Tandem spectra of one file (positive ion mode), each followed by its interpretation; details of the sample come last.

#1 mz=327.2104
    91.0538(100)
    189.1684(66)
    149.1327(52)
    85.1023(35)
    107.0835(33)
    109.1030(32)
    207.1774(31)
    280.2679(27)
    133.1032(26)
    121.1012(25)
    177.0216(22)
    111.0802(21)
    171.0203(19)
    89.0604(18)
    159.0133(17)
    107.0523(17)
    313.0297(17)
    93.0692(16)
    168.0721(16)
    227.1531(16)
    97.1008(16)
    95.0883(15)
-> Tentative formulas, best first: C17H31N2O2S+, score 0.12. Fragments with one fitting formula: 149.1327 C11H17+, 121.1012 C9H13+, 97.1008 C7H13+, 89.0604 C4H9O2+, 85.1023 C6H13+. Often a marker: 89.0604 (polyethylene glycol unit); isomers are possible. Retention 3.7 min.

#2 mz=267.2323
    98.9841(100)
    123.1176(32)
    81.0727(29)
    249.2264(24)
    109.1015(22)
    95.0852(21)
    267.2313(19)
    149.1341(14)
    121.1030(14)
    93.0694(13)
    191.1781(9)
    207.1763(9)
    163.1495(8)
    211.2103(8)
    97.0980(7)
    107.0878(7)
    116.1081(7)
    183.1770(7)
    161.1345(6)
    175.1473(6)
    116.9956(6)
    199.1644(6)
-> Best ion formula, uncertain: C17H31O2+. Much of the strong signal is not assigned to this ion. Retention 3.7 min.

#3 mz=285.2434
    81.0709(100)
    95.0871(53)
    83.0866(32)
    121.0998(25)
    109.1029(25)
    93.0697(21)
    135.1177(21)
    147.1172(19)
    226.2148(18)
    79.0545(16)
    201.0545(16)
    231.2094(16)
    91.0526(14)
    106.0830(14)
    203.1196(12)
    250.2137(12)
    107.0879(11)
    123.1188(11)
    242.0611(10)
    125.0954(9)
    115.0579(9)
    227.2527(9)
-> Best ion formula, uncertain: C17H33O3+. Another ion of the same compound would help confirm this. Retention 3.7 min.

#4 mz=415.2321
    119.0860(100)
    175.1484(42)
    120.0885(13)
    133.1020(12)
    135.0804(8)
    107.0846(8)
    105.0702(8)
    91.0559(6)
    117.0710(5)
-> Likely formula C21H34O8 ([M+H]+, ion C21H35O8+). (p = 0.87). Retention 3.6 min.
Assigned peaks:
- 105.0702 C8H9+
- 117.0710 C9H9+
- 119.0860 C9H11+
- 133.1020 C10H13+
- 135.0804 C9H11O+
- 175.1484 C13H19+
Possible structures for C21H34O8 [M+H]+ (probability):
- CC(=O)OC(C)C=CC1=C(C)CC(OC2OC(CO)C(O)C(O)C2O)CC1(C)C (in silico), p=11%
- other, p=89%

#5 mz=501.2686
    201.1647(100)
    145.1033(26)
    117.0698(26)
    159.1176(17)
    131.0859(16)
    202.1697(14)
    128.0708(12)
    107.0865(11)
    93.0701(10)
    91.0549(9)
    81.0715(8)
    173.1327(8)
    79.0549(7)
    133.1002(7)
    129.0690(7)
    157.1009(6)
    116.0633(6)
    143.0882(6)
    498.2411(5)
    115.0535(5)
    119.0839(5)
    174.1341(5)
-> Likely formula C25H40O10 ([M+H]+, ion C25H41O10+). (p = 0.78). Retention 3.7 min.
Assigned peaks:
- 79.0549 C6H7+
- 91.0549 C7H7+
- 93.0701 C7H9+
- 107.0865 C8H11+
- 115.0535 C9H7+
- 117.0698 C9H9+
- 131.0859 C10H11+
- 157.1009 C12H13+
- 159.1176 C12H15+
- 173.1327 C13H17+
- 201.1647 C15H21+

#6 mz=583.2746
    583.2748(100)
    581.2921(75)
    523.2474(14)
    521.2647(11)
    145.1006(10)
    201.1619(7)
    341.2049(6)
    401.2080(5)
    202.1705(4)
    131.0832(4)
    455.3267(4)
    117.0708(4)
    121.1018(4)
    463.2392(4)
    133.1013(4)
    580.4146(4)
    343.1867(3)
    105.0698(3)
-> Fragments with one fitting formula: 133.1013 C10H13+, 121.1018 C9H13+, 117.0708 C9H9+. Retention 3.6 min.

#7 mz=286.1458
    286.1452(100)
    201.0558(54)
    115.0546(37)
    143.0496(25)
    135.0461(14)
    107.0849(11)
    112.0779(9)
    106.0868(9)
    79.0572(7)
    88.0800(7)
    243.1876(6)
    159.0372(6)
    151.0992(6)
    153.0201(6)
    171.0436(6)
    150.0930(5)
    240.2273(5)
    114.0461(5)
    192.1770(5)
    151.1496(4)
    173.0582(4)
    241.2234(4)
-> Likely Piperine, O=C(C=CC=Cc1ccc2c(c1)OCO2)N1CCCCC1 (C17H19NO3, [M+H]+). Class: Benzodioxoles. (p = 0.87). Retention 3.7 min.
Assigned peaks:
- 106.0868 C4H12NO2+ (loss of C13H8O)
- 107.0849 C8H11+ (loss of C9H9NO3)
- 115.0546 C9H7+ (loss of C8H13NO3)
- 143.0496 C10H7O+ (loss of C7H13NO2)
- 151.0992 C9H13NO+•
- 171.0436 C11H7O2+ (loss of C6H13NO)
- 201.0558 C12H9O3+ (piece *C(=O)C=CC=Cc1ccc2c(c1)OCO2)
- 286.1452 precursor
Possible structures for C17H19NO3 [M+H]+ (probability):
- Piperine, O=C(C=CC=Cc1ccc2c(c1)OCO2)N1CCCCC1, p=87%
- other, p=13%

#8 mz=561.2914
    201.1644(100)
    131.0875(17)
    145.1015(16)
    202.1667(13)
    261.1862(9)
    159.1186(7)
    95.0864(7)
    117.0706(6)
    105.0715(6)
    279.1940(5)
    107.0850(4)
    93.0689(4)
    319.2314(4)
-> Fragments with one fitting formula: 145.1015 C11H13+, 117.0706 C9H9+, 95.0864 C7H11+. Retention 3.7 min.

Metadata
Sample origin: Homo sapiens
Mass spectrometer: maXis
Preparation in this study: Fecal extracts analysed by untargeted LC-MS/MS on a Bruker maXis qTOF mass spectrometer.
Plant types per week: fewer than 5
Method: maXis qTOF LC-MS/MS
Material: feces
Project: Feature-Based Molecular Networking Workshop - American Gut subset with metadata for plant consumption
Keywords: AMG, workshop, feature-based molecular networking
